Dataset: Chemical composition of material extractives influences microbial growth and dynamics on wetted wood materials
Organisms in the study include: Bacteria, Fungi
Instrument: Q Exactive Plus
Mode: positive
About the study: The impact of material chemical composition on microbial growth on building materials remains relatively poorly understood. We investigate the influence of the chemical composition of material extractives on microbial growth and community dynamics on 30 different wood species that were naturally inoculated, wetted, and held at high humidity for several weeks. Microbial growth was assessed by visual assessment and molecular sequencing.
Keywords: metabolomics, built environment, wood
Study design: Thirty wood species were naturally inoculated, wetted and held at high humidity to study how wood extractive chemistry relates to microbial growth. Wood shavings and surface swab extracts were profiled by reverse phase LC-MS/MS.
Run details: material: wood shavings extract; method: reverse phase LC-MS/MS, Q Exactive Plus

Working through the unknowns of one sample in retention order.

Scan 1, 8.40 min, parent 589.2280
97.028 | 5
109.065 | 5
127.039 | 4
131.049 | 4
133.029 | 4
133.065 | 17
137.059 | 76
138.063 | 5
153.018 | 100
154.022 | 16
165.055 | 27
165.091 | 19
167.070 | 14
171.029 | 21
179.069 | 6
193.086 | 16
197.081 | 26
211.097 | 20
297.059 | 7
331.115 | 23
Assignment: Best ion formula, uncertain: C30H37O12+.
Annotated peaks: 211.097: C11H15O4+; 197.081: C10H13O4+; 193.086: C11H13O3+; 179.069: C10H11O3+; 171.029: C7H7O5+; 167.070: C9H11O3+; 165.091: C10H13O2+; 165.055: C9H9O3+; 153.018: C7H5O4+; 137.059: C8H9O2+; 133.065: C9H9O+; 133.029: C8H5O2+; 131.049: C9H7O+; 127.039: C6H7O3+; 109.065: C7H9O+; 97.028: C5H5O2+

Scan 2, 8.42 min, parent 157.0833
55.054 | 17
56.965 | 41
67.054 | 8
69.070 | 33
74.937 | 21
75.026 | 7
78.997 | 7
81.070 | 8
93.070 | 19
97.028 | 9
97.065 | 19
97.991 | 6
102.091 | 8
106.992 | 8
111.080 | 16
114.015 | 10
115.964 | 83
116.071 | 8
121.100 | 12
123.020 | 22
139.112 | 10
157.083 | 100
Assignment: Composition C6H14NaO3+; not identified further. This ion alone may not settle the call. Much of the strong signal is not assigned to this ion.

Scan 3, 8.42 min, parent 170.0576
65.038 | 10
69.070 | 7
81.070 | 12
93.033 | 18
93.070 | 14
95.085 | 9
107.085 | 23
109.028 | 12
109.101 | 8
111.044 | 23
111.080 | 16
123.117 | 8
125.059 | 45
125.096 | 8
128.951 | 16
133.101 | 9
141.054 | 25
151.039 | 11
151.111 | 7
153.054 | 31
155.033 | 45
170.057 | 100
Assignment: Low-mass fragments fit 153.054 C8H9O3+, 141.054 C7H9O3+, 125.059 C7H9O2+, 111.044 C6H7O2+, 109.028 C6H5O2+, 93.070 C7H9+, 93.033 C6H5O+, 65.038 C5H5+. Ranked ion formulas (unconfirmed): C4H13NO4P+ (58% of fragment height). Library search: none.

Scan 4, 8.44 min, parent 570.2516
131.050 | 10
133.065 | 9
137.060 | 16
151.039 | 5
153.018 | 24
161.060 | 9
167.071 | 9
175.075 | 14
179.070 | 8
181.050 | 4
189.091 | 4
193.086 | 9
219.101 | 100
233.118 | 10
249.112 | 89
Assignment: [M+NH4]+ of C27H36O12; a weak lead is 5'-Methoxyisolariciresinol 3alpha-O-beta-glucopyranoside, COc1cc2c(cc1O)C(c1cc(OC)c(O)c(OC)c1)C(COC1OC(CO)C(O)C(O)C1O)C(CO)C2 or something close to it.
Annotated peaks: 249.112: C14H17O4+; 233.118: C14H17O3+; 219.101: C13H15O3+; 193.086: C11H13O3+; 189.091: C12H13O2+; 181.050: C9H9O4+; 179.070: C10H11O3+; 175.075: C11H11O2+; 167.071: C9H11O3+; 161.060: C10H9O2+; 153.018: C7H5O4+; 151.039: C8H7O3+; 137.060: C8H9O2+; 133.065: C9H9O+; 131.050: C9H7O+

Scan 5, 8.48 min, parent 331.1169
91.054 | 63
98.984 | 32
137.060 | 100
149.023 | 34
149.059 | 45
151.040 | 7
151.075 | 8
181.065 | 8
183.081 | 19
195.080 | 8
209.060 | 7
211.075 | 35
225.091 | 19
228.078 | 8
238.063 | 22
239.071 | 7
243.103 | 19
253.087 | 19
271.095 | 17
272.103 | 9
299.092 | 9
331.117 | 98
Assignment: C18H19O6+; most likely C18H18O6 as [M+H]+. No structure assigned.
Annotated peaks: 331.117: C18H19O6+ (precursor); 299.092: C17H15O5+ (CH4O lost); 271.095: C16H15O4+ (C2H4O2 lost); 239.071: C15H11O3+ (C3H8O3 lost); 238.063: C15H10O3+•; 225.091: C15H13O2+ (C3H6O4 lost); 211.075: C14H11O2+ (C4H8O4 lost); 209.060: C14H9O2+ (C4H10O4 lost); 195.080: C14H11O+ (C4H8O5 lost); 183.081: C13H11O+ (C5H8O5 lost); 181.065: C13H9O+ (C5H10O5 lost); 151.075: C9H11O2+ (C9H8O4 lost); 151.040: C8H7O3+ (C10H12O3 lost); 149.059: C9H9O2+ (C9H10O4 lost); 149.023: C8H5O3+ (C10H14O3 lost); 137.060: C8H9O2+ (C10H10O4 lost); 91.054: C7H7+

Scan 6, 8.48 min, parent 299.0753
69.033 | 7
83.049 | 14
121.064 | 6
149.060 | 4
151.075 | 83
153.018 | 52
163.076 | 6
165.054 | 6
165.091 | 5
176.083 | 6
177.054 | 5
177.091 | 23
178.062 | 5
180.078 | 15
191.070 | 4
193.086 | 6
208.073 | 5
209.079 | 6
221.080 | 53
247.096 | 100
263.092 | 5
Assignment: Precursor loses C6H10O4 to 153.018. Low-mass fragments fit 151.075 C9H11O2+, 121.064 C8H9O+, 83.049 C5H7O+, 69.033 C4H5O+. Formula: undetermined. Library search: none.

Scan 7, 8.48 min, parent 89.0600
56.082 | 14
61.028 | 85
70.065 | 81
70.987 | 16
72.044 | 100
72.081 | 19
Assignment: Precursor loses C2H4 to 61.028. Low-mass fragments fit 61.028 C2H5O2+. Formula: undetermined. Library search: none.

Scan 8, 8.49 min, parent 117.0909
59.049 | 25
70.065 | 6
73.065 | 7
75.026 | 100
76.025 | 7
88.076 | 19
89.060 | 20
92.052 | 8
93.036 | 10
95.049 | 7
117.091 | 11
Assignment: Best ion formula, uncertain: C6H13O2+. Much of the strong signal is not assigned to this ion.

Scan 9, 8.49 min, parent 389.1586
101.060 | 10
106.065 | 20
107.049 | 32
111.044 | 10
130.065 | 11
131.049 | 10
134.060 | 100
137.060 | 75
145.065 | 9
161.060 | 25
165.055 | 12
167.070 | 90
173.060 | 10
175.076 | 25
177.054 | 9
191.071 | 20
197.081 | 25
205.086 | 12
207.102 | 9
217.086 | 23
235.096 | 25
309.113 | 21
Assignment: Best ion formula, uncertain: C21H25O7+. This ion alone may not settle the call.
Annotated peaks: 235.096: C13H15O4+ (C8H10O3 lost); 217.086: C13H13O3+ (C8H12O4 lost); 207.102: C12H15O3+ (C9H10O4 lost); 205.086: C12H13O3+ (C9H12O4 lost); 197.081: C10H13O4+ (C11H12O3 lost); 177.054: C10H9O3+; 175.076: C11H11O2+; 173.060: C11H9O2+; 167.070: C9H11O3+; 165.055: C9H9O3+; 161.060: C10H9O2+; 145.065: C10H9O+; 137.060: C8H9O2+; 131.049: C9H7O+; 111.044: C6H7O2+; 107.049: C7H7O+; 101.060: C5H9O2+

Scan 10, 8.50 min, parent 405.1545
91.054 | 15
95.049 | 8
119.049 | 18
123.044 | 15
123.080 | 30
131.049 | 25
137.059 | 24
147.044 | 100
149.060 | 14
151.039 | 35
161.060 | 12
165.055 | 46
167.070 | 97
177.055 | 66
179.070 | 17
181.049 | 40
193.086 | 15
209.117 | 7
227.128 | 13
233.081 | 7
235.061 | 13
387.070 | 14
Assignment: Best ion formula, uncertain: C21H25O8+. A better scan would help confirm this.
Chance of each structure for C21H24O8 [M+H]+: COc1cc(C=CCO)ccc1OC(CO)C(=O)c1cc(OC)c(O)c(OC)c1 (in silico) (7%); Nitidanin, COc1cc(C2Oc3cc(C=CCO)cc(OC)c3OC2CO)cc(OC)c1O (5%); COc1cc(O)cc(C2OCC3(O)C(c4cc(OC)c(O)c(OC)c4)OCC23)c1 (3%); none of these (85%)
Annotated peaks: 233.081: C13H13O4+ (C8H12O4 lost); 227.128: C12H19O4+ (C9H6O4 lost); 209.117: C12H17O3+ (C9H8O5 lost); 193.086: C11H13O3+; 181.049: C9H9O4+; 179.070: C10H11O3+; 177.055: C10H9O3+; 167.070: C9H11O3+; 165.055: C9H9O3+; 161.060: C10H9O2+; 151.039: C8H7O3+; 149.060: C9H9O2+; 147.044: C9H7O2+; 137.059: C8H9O2+; 131.049: C9H7O+; 123.080: C8H11O+; 123.044: C7H7O2+; 119.049: C8H7O+; 95.049: C6H7O+; 91.054: C7H7+

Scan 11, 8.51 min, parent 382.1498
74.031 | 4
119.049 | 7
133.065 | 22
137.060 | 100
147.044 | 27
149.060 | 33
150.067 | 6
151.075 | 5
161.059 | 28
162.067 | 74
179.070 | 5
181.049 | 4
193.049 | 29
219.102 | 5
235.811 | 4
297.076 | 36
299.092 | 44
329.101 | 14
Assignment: Tentatively guaiacylglycerol-beta-vanillic acid ether, COc1cc(C(O)C(CO)Oc2ccc(C(=O)O)cc2OC)ccc1O (C18H20O8, [M+NH4]+).
Chance of each structure for C18H20O8 [M+NH4]+: guaiacylglycerol-beta-vanillic acid ether, COc1cc(C(O)C(CO)Oc2ccc(C(=O)O)cc2OC)ccc1O (52%); COc1cc(C(=O)O)ccc1Oc1ccc(C(O)C(O)CO)cc1OC (7%); none of these (41%)
Annotated peaks: 329.101: C18H17O6+ (2 H2O + NH3 lost); 299.092: C17H15O5+ (CH9NO3 lost); 297.076: C17H13O5+ (CH11NO3 lost); 193.049: C10H9O4+ (C8H15NO4 lost); 181.049: C9H9O4+; 179.070: C10H11O3+; 162.067: C10H10O2+•; 161.059: C10H9O2+; 151.075: C9H11O2+; 149.060: C9H9O2+; 147.044: C9H7O2+; 137.060: C8H9O2+; 133.065: C9H9O+; 119.049: C8H7O+

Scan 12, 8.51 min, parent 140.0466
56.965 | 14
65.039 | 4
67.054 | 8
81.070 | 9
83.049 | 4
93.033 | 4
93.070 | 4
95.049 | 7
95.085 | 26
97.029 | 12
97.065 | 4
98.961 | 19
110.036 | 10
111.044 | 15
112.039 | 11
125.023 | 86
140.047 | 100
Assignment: Precursor loses CH2O to 110.036. Low-mass fragments fit 125.023 C6H5O3+, 112.039 C5H6NO2+, 111.044 C6H7O2+, 97.029 C5H5O2+, 95.049 C6H7O+, 67.054 C5H7+. Formula: undetermined. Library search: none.

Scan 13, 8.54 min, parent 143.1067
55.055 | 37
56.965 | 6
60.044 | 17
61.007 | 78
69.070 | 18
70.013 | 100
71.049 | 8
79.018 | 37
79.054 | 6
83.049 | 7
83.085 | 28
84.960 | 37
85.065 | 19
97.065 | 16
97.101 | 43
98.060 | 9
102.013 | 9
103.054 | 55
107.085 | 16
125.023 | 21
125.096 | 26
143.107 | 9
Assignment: C8H15O2+; most likely C8H14O2 as [M+H]+. No structure assigned.

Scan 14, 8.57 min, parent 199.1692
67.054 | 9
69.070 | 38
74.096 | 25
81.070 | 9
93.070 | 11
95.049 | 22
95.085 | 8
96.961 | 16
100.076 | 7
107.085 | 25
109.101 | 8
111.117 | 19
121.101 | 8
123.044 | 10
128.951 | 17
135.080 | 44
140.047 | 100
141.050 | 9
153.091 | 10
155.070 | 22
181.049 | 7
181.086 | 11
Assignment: C12H23O2+; most likely C12H22O2 as [M+H]+. No structure assigned. Much of the strong signal is not assigned to this ion.

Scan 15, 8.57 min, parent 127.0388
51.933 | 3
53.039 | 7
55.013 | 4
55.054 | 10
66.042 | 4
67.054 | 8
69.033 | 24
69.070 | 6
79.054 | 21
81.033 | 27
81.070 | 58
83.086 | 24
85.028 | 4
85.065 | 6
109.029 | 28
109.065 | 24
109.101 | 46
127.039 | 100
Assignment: Best ion formula, uncertain: C6H7O3+. Possibly formed in the source.
